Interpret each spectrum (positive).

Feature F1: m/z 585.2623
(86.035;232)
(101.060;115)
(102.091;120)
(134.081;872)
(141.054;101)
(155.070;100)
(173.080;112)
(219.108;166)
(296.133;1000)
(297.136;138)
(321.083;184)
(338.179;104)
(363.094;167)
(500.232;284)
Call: Fragments with one fitting formula: 101.060 C5H9O2+. RT 3.1 min.

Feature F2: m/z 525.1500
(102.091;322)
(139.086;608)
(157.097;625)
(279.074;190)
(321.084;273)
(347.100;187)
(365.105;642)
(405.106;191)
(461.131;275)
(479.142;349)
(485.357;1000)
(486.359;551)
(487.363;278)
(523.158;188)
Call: Fragments with one fitting formula: 102.091 C5H12NO+. RT 3.1 min.

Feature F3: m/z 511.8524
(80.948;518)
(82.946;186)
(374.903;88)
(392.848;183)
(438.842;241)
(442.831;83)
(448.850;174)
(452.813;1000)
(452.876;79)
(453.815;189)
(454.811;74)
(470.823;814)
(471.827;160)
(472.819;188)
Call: Reads as inorganic or metal-containing ion. RT 3.2 min.

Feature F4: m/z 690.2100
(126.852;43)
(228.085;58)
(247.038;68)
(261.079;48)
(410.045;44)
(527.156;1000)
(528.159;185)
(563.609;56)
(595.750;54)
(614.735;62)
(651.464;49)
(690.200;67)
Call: No annotation. RT 3.3 min.

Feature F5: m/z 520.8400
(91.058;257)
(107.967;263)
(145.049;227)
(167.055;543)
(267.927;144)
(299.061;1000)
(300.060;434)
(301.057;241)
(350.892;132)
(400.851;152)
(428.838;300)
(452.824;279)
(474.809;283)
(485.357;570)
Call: Unknown. RT 3.5 min.

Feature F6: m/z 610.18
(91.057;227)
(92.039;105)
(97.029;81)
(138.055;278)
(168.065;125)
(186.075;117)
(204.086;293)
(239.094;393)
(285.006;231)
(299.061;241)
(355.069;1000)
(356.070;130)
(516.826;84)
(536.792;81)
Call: Reads as siloxane background ion. A better scan would help confirm this. RT 3.6 min.

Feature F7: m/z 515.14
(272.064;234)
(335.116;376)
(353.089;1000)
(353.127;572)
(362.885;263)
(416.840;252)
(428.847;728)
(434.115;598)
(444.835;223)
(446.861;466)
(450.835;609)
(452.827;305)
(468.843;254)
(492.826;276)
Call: No annotation. RT 3.8 min.

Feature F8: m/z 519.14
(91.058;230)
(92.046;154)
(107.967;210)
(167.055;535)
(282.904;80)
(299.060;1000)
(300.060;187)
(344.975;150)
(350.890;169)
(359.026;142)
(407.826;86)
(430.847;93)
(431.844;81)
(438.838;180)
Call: Reads as siloxane background ion. RT 3.9 min.

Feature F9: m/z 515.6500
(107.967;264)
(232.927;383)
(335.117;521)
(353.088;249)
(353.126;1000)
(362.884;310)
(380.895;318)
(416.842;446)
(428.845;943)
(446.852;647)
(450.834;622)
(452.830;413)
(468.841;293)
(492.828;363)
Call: Reads as inorganic or metal-containing ion. RT 3.9 min.

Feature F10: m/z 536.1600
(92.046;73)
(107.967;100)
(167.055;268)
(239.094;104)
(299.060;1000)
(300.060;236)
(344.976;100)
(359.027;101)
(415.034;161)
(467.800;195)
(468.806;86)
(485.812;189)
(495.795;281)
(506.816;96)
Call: Reads as siloxane background ion. RT 4.0 min.

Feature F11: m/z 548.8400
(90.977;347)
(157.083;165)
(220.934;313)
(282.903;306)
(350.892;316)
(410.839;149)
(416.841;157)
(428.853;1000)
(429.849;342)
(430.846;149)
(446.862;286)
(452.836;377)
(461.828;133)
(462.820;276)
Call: Reads as inorganic or metal-containing ion. RT 4.0 min.

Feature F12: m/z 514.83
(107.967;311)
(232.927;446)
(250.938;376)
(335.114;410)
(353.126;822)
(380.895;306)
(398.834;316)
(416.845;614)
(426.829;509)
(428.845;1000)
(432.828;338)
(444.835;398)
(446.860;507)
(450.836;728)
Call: Reads as inorganic or metal-containing ion. RT 4.0 min.

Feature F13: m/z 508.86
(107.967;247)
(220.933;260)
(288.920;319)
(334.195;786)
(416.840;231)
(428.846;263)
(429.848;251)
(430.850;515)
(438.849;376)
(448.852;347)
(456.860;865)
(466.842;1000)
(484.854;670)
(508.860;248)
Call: Reads as inorganic or metal-containing ion. RT 4.0 min.

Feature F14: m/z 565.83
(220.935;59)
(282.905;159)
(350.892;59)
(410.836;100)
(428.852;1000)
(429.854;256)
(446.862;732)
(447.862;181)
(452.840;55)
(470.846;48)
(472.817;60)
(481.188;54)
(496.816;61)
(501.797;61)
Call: Reads as inorganic or metal-containing ion. RT 4.1 min.

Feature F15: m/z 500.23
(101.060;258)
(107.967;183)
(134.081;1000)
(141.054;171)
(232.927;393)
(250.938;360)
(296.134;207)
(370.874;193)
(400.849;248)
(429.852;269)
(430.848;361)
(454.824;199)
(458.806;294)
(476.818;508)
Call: Fragments with one fitting formula: 134.081 C5H12NO3+, 101.060 C5H9O2+. RT 4.2 min.

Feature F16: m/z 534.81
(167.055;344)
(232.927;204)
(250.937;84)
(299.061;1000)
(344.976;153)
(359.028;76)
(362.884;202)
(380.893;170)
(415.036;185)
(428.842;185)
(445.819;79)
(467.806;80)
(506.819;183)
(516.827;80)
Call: Reads as inorganic or metal-containing ion. RT 4.3 min.

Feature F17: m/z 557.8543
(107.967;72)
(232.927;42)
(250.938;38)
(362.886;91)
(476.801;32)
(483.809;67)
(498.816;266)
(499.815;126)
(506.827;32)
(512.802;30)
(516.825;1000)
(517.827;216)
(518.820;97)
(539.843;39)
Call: Reads as inorganic or metal-containing ion. RT 4.5 min.

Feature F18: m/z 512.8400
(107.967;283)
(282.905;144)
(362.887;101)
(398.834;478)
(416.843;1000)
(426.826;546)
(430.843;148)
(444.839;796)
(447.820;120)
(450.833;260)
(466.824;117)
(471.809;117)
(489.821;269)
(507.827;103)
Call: Reads as inorganic or metal-containing ion. RT 4.6 min.

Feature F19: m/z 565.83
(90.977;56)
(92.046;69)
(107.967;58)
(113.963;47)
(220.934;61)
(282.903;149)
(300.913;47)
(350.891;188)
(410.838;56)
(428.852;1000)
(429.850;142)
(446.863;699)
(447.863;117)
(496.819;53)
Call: Reads as inorganic or metal-containing ion. RT 4.8 min.

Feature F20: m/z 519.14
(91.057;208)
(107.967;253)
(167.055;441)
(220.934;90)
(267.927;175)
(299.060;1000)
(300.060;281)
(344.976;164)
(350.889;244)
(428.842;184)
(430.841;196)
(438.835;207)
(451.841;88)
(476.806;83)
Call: Reads as siloxane background ion. RT 4.8 min.

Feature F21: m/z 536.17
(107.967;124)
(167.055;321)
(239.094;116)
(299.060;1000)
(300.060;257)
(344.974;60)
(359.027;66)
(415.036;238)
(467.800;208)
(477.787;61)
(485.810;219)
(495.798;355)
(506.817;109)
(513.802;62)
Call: Reads as siloxane background ion. RT 4.9 min.

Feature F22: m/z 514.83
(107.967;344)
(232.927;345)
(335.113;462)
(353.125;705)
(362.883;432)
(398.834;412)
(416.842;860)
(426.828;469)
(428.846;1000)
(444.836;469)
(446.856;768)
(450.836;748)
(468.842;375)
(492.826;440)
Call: Reads as inorganic or metal-containing ion. RT 5.0 min.

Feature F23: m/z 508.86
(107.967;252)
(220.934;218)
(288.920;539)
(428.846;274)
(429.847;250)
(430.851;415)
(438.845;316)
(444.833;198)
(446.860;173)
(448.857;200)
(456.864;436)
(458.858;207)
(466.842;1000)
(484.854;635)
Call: Reads as inorganic or metal-containing ion. RT 5.2 min.

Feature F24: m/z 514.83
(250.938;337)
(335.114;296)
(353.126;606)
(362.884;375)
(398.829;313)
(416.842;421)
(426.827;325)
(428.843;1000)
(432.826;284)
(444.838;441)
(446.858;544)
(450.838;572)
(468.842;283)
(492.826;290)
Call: Reads as inorganic or metal-containing ion. RT 5.4 min.

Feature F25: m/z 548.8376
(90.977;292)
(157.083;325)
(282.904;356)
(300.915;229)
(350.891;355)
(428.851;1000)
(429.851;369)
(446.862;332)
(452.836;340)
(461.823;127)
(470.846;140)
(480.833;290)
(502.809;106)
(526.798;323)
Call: Reads as inorganic or metal-containing ion. RT 5.4 min.

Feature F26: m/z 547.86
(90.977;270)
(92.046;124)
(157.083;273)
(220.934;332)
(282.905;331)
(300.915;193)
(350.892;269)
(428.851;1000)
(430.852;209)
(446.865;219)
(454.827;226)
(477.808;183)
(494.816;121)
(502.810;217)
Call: Reads as inorganic or metal-containing ion. RT 5.5 min.

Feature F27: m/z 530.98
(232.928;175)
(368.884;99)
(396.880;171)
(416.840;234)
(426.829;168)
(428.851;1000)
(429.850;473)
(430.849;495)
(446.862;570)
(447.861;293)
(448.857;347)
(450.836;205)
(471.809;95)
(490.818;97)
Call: Reads as inorganic or metal-containing ion. RT 5.6 min.

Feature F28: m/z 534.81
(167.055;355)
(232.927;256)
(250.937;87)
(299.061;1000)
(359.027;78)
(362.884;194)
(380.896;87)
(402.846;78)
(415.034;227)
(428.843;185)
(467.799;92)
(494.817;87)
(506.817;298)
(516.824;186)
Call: Reads as inorganic or metal-containing ion. RT 5.7 min.

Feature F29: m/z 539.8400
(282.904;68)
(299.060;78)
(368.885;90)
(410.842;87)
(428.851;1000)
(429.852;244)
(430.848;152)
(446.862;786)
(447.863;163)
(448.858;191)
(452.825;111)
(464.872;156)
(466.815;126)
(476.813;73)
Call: Reads as inorganic or metal-containing ion. RT 5.8 min.

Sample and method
Organism: Nostoc punctiforme
Mass spectrometer: Q Exactive
Preparation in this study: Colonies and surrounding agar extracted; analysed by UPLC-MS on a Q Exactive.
Sample metadata: genotype: wild type; extract: colony and surrounding agar; strain: ATCC 29133 (PCC 73102)
Title: Nostoc punctiforme ATCC 29133
